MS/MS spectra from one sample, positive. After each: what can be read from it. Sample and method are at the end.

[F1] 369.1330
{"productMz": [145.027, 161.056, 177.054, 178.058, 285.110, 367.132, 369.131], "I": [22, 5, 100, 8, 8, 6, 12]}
Likely formula C21H20O6 ([M+H]+, ion C21H21O6+). This scan alone may not settle the call. (p = 0.85). Retention time: 4.1 min.

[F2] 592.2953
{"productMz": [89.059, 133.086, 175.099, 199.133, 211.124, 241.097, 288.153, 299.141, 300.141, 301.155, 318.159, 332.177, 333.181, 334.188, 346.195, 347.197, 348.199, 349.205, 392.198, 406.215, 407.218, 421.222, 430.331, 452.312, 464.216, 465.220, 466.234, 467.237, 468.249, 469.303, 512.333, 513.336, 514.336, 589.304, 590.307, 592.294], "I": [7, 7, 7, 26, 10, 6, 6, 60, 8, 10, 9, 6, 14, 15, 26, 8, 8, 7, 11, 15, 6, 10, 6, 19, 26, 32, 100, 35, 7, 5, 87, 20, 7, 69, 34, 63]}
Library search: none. No confident formula. By mass alone: 133.086 C6H13O3+, 89.059 C4H9O2+. Retention time: 4.2 min.

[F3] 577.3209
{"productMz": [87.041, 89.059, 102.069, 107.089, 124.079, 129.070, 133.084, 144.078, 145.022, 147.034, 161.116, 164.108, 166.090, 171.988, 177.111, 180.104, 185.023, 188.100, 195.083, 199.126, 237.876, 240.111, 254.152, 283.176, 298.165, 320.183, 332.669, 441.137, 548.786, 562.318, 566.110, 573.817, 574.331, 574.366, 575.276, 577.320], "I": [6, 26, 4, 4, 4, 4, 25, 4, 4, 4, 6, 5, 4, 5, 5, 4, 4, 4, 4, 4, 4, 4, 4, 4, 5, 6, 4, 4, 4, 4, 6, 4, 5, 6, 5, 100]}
Ion formula probably C28H49O12+. This scan alone may not settle the call. Retention time: 4.1 min.

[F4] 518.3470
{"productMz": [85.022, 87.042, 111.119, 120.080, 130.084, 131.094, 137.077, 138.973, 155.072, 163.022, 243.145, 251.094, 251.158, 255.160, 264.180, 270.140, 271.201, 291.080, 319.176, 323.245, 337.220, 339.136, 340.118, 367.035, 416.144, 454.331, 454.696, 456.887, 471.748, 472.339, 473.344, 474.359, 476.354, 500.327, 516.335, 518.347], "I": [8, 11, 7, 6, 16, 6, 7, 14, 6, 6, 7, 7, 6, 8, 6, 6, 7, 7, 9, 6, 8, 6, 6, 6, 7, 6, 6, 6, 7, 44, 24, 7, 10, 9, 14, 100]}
Ion formula probably C30H48NO6+. Retention time: 4.2 min.

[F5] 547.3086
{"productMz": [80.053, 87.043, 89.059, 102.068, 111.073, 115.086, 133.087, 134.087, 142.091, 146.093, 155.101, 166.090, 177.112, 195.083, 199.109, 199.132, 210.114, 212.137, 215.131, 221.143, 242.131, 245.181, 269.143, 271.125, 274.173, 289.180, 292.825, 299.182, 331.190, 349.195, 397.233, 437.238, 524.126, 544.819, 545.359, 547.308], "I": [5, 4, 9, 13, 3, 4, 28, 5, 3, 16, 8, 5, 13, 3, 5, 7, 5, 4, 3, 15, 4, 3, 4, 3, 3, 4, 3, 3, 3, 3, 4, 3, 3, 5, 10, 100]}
Ion formula probably C27H47O11+. This scan alone may not settle the call. Retention time: 4.1 min.

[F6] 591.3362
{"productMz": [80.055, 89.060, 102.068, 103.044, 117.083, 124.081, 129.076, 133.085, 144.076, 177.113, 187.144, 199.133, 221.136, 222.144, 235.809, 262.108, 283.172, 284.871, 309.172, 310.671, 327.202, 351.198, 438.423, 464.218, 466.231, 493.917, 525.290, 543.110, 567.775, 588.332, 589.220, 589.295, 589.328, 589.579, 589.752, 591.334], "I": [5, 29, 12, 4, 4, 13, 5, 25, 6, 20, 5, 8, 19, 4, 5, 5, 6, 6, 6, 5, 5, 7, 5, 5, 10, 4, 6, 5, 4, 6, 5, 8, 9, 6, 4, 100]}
Ion formula probably C29H51O12+. This scan alone may not settle the call. Retention time: 4.1 min.

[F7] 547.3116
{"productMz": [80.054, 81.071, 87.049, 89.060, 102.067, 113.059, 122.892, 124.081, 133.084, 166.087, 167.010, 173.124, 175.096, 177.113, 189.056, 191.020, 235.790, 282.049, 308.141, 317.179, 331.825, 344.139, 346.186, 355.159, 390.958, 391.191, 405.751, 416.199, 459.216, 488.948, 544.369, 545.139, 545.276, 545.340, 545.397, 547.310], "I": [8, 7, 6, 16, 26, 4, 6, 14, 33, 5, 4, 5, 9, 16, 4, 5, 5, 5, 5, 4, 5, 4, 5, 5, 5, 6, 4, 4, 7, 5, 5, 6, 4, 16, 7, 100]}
Ion formula probably C27H47O11+. This scan alone may not settle the call. Retention time: 4.1 min.

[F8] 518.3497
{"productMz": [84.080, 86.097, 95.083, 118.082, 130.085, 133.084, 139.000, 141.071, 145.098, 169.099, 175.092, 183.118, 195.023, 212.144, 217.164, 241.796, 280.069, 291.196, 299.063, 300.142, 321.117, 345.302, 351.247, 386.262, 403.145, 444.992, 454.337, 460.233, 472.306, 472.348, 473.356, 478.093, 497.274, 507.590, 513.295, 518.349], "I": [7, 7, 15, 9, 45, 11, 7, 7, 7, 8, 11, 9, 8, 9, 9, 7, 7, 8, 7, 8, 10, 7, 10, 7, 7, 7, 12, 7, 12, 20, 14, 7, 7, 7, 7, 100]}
Ion formula probably C30H48NO6+. This scan alone may not settle the call. Retention time: 4.1 min.

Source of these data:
Sample origin: Homo sapiens
Acquired on: maXis
Study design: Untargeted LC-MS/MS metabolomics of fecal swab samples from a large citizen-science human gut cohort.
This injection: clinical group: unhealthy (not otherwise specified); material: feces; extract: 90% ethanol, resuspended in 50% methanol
Project: AmericanGut3K dataset
Tags: Fecal
Repository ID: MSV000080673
